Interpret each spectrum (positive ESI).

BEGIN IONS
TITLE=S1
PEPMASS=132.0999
132.101 100 precursor
86.097 62 C5H12N+ (loss of CH2O2)
87.101 10
104.873 7
110.014 6
109.019 6
106.016 5
121.962 4
END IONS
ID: Tentatively Leucine, CC(C)CC(N)C(=O)O or a related isomer (C6H13NO2, [M+H]+). This scan alone may not settle the call. Estimated probability 0.67. Retention 10.2 min.
Possible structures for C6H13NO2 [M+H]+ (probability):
- 0.67 Leucine, CC(C)CC(N)C(=O)O
- 0.04 Isoleucine, CCC(C)C(N)C(=O)O
- 0.29 something else

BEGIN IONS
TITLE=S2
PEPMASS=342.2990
325.273 100 C20H37O3+ (loss of NH3)
297.225 88
279.231 68 C18H31O2+ (loss of C2H9NO)
280.235 26
298.229 23
153.072 20
153.126 15 C10H17O+ (loss of C10H23NO2)
95.083 13 C7H11+
135.113 12
149.126 11
261.222 11
135.074 9
263.237 9 C18H31O+ (loss of C2H9NO2)
326.270 9
109.102 8 C8H13+
167.083 7
340.294 7
182.120 7
325.231 7
243.212 6
97.101 6 C7H13+
233.227 6
137.134 6
240.232 5 C15H30NO+ (loss of C5H10O2)
248.882 5
117.068 5 C9H9+
155.112 5
107.086 5
END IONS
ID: Best ion formula, uncertain: C20H40NO3+. Estimated probability 0.83. Retention 10.2 min.

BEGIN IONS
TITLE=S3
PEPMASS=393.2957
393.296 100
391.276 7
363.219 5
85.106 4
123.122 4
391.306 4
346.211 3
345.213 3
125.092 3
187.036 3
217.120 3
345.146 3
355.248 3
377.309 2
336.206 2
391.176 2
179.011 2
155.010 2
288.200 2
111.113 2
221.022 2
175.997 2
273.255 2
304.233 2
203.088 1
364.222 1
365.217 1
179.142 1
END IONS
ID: Best ion formula, uncertain: C22H42NaO4+. This ion alone may not settle the call. Retention 10.2 min.

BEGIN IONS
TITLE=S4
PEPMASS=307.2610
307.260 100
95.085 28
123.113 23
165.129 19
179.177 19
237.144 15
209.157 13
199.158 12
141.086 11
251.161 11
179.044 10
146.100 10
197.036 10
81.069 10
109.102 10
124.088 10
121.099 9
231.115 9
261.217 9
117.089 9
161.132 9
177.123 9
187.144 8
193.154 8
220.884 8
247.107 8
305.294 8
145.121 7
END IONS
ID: Best ion formula, uncertain: C20H35O2+. Retention 10.2 min.

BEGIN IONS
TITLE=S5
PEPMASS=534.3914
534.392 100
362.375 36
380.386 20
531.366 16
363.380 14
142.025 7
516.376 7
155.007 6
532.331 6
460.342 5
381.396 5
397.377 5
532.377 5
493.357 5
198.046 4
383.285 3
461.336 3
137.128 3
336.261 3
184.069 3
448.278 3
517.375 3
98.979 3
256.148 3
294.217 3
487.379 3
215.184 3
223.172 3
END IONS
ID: Mass differences fit H2O to 516.376. Retention 10.2 min.

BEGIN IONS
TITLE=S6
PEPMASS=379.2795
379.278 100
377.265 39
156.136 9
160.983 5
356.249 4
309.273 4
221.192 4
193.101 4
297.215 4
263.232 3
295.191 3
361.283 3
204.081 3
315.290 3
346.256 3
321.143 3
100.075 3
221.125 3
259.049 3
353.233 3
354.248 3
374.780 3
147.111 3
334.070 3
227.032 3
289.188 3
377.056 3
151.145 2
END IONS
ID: Composition C21H40NaO4+; not identified further. This scan alone may not settle the call. Retention 10.2 min.

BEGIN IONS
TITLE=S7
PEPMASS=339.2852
339.285 100 precursor
325.272 14 C20H37O3+ (loss of CH2)
337.269 7
279.226 3
125.095 2 C8H13O+
261.223 2
141.126 2 C9H17O+ (loss of C12H22O2)
153.122 2
295.223 2 C18H31O3+ (loss of C3H8)
97.100 1 C7H13+
212.046 1
83.086 1 C6H11+
96.086 1
161.118 1
251.231 1
265.243 1
81.072 1
313.202 1
149.094 1 C10H13O+ (loss of C11H26O2)
169.157 1 C11H21O+ (loss of C10H18O2)
297.183 1
165.000 1
205.155 1
95.046 1
109.100 1 C8H13+
189.160 1
197.137 1
259.867 1
END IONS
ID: A weak lead: FA 18:2;O ester of propanol, C21H38O3, [M+H]+. This scan alone may not settle the call. Estimated probability 0.53. Retention 10.2 min.

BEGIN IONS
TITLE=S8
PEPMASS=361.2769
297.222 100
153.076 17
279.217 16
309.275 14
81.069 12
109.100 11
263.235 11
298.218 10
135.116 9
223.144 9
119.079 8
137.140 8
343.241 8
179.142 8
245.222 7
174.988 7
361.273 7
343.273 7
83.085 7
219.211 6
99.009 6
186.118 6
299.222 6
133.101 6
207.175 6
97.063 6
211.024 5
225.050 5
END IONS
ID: Low-mass fragments fit 135.116 C10H15+, 133.101 C10H13+, 119.079 C4H11N2O2+, 83.085 C6H11+. Retention 10.2 min.

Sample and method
Source: Mus musculus
Instrument: maXis
Preparation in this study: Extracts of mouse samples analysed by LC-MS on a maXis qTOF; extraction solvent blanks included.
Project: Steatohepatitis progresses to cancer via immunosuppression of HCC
Tags: HCC, NAFLD, NASH
Accession: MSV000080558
